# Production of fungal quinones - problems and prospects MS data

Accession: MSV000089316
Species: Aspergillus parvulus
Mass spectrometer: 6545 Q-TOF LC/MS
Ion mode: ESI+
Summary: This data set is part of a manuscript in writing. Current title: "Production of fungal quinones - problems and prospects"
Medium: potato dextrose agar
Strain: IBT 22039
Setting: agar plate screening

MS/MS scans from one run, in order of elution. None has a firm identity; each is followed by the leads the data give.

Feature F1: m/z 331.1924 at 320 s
69.0331 (50, C4H5O+), 119.0854 (126, C9H11+), 121.0620 (21), 128.0432 (49), 135.0799 (85, C9H11O+), 136.0389 (238), 171.1171 (48), 197.0964 (29), 223.1456 (100, C17H19+), 229.1976 (24), 241.1568 (56, C17H21O+ (C3H6O3 lost)), 257.0779 (32), 257.1893 (21), 257.2885 (30), 267.1775 (48), 271.0177 (39), 283.9863 (21), 285.1466 (23), 285.1840 (669, C19H25O2+ (CH2O2 lost)), 286.1929 (118), 289.1772 (246, C18H25O3+ (C2H2O lost)), 295.8961 (54), 296.1896 (35), 313.1797 (77), 314.1786 (67), 331.1895 (999, C20H27O4+ (precursor))
C20H27O4+; most likely C20H26O4 as [M+H]+. No structure assigned.
Candidates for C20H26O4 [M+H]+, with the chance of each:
Carnosol, CC(C)c1cc2c(c(O)c1O)C13CCCC(C)(C)C1CC2OC3=O (0.15)
other (0.85)

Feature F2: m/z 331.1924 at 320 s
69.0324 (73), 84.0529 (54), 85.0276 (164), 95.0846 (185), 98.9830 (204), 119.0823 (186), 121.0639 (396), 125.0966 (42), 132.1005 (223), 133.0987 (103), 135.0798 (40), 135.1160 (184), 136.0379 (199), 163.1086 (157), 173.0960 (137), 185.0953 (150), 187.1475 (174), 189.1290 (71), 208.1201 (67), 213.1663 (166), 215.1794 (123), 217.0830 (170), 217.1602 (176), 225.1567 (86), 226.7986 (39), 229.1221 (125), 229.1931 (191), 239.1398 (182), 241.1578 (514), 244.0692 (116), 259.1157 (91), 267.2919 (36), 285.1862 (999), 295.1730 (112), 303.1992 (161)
The ion is C20H27O4+.

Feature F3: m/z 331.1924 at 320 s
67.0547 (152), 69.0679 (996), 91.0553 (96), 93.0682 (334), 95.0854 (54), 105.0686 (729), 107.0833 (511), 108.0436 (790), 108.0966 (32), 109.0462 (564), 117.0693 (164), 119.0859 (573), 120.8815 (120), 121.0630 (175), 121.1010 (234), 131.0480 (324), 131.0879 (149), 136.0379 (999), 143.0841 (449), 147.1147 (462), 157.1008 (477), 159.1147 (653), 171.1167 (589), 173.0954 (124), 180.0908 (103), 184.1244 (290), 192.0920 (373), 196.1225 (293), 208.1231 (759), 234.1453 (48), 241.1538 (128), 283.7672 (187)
C20H27O4+; most likely C20H26O4 as [M+H]+. No structure assigned.

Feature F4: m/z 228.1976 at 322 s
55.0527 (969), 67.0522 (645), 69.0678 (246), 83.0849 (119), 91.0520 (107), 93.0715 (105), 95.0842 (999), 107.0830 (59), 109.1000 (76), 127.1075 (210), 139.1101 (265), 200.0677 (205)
The ion is C13H26NO2+. A better scan would help confirm this. Much of the strong signal is not assigned to this ion.

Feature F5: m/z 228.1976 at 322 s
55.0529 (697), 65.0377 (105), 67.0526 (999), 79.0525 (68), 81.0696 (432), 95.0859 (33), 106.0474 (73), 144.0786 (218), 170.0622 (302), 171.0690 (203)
The ion is C13H26NO2+. Much of the strong signal is not assigned to this ion.

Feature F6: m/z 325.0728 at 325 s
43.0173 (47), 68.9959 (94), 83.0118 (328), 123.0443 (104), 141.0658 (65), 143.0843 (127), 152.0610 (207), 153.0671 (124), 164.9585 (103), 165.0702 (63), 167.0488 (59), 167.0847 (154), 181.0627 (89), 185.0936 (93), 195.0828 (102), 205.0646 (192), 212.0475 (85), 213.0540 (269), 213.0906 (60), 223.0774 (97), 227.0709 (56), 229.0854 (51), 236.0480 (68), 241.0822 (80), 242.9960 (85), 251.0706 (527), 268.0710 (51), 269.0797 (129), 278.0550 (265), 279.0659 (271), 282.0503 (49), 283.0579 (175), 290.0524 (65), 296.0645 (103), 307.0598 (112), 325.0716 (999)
Losses from the precursor: C2H2O to 283.0579. Fragments with one fitting formula: 143.0843 C11H11+, 83.0118 C4H3O2+, 43.0173 C2H3O+.

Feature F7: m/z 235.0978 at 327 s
129.0680 (95, C10H9+), 131.0848 (127, C10H11+), 135.0396 (68), 141.0667 (68), 141.9866 (68), 157.0637 (769, C11H9O+ (C2H6O3 lost)), 157.0912 (66), 158.0702 (254), 161.0930 (122), 167.0471 (296, C12H7O+ (CH8O3 lost)), 174.0654 (102, C11H10O2+•), 185.0582 (779, C12H9O2+ (CH6O2 lost)), 186.0723 (118), 189.0529 (104, C11H9O3+ (C2H6O lost)), 189.0910 (95), 199.0763 (318), 202.0620 (938, C12H10O3+•), 217.0865 (999), 218.0891 (274)
C13H15O4+; most likely C13H14O4 as [M+H]+. No structure assigned. A better scan would help confirm this.

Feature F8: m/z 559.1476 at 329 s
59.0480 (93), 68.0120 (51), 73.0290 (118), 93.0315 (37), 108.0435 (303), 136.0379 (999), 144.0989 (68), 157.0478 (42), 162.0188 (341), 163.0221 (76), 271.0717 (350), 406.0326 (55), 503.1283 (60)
Fragments with one fitting formula: 68.0120 C3H2NO+, 59.0480 C3H7O+.

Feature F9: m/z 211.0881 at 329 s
70.0640 (290), 92.9648 (52), 140.0474 (130, C10H6N+ (C3H5NO lost)), 166.0657 (228), 169.0758 (820, C11H9N2+ (C2H2O lost)), 193.0759 (395), 211.0849 (999, C13H11N2O+ (precursor))
[M+H]+ of C13H10N2O, probably 1-acetyl beta carboline, CC(=O)c1nccc2c1[nH]c1ccccc12.
Candidates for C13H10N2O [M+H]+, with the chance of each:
1-acetyl beta carboline, CC(=O)c1nccc2c1[nH]c1ccccc12 (0.89)
other (0.11)

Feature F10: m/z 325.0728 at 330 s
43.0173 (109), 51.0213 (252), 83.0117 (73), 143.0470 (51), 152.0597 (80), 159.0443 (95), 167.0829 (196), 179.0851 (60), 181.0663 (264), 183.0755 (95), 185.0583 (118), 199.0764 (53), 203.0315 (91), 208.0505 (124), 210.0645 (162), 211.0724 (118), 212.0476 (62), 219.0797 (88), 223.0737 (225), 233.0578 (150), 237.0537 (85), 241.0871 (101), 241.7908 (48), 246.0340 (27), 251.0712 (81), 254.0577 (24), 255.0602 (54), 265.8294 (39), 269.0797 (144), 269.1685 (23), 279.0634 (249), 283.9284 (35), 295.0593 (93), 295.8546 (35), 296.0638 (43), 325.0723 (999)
Losses from the precursor: CH2O to 295.0593, CH2O2 to 279.0634. Fragments with one fitting formula: 83.0117 C4H3O2+, 43.0173 C2H3O+.

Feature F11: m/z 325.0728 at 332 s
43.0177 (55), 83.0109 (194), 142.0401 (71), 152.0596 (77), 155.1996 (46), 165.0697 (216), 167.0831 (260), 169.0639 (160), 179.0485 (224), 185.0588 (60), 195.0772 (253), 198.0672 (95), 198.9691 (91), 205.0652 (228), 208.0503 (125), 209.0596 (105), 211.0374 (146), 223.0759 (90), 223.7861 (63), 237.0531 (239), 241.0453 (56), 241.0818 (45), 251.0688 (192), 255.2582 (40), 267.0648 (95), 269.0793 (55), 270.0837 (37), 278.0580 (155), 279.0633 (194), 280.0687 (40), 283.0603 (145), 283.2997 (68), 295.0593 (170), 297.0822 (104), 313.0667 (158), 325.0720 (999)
Losses from the precursor: CH2O to 295.0593, CH2O2 to 279.0633, C2H2O3 to 251.0688. Fragments with one fitting formula: 43.0177 C2H3O+.

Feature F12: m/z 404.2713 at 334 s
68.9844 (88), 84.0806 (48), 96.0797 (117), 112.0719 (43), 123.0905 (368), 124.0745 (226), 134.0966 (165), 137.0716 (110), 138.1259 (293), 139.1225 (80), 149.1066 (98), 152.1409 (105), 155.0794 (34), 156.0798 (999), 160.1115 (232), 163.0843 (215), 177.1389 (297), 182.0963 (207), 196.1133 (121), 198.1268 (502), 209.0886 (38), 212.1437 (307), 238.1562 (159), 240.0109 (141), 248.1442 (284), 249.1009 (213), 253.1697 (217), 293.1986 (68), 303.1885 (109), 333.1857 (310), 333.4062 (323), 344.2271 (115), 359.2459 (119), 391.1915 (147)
Losses from the precursor: CH3NO to 359.2459. Fragments with one fitting formula: 160.1115 C11H14N+, 156.0798 C11H10N+, 139.1225 C8H15N2+, 138.1259 C9H16N+, 123.0905 C7H11N2+, 96.0797 C6H10N+.

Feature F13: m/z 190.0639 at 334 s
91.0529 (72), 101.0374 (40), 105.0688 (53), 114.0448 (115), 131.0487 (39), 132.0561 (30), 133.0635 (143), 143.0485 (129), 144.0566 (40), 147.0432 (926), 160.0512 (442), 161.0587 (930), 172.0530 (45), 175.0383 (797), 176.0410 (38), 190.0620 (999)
Reads as calcium adduct ion (CaC5H14N2O3+).

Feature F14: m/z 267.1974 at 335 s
43.0170 (215, C2H3O+), 43.0536 (999, C3H7+), 55.0526 (111), 69.0322 (314, C4H5O+), 69.0678 (65), 71.0484 (119, C4H7O+), 71.0841 (96, C5H11+), 73.0646 (69, C4H9O+), 81.0689 (118, C6H9+), 93.0680 (230), 95.0448 (117), 95.0854 (121, C7H11+), 105.0690 (310, C8H9+), 107.0843 (462, C8H11+), 109.0989 (97), 111.0788 (104, C7H11O+), 119.0861 (120), 125.0938 (192), 131.0840 (208, C10H11+), 133.0990 (400), 135.1158 (290, C10H15+), 145.0969 (77), 147.1170 (118), 153.1274 (104), 173.0478 (118), 173.1325 (225), 193.1604 (124), 217.1611 (125)
Best ion formula, uncertain: C16H27O3+.
Candidates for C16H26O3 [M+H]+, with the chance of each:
COC(=O)C=C(C)CCC=C(C)CCC1OC1(C)C (0.46)
COC(=O)C=C(C)CCC=C(C)CCCC1OC1C (0.05)
COC(=O)C=C(C)CCC=C(C)C1CCC(C)(C)O1 (0.05)
other (0.44)

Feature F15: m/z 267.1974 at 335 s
41.0376 (143, C3H5+), 43.0534 (999, C3H7+), 53.0371 (172), 55.0541 (196, C4H7+), 65.0380 (238, C5H5+), 67.0527 (112), 79.0527 (276, C6H7+), 81.0689 (108, C6H9+), 91.0521 (98), 93.0684 (170, C7H9+), 105.0690 (67, C8H9+), 119.1344 (75), 145.1003 (110, C11H13+), 208.0354 (30)
Best ion formula, uncertain: C16H27O3+.
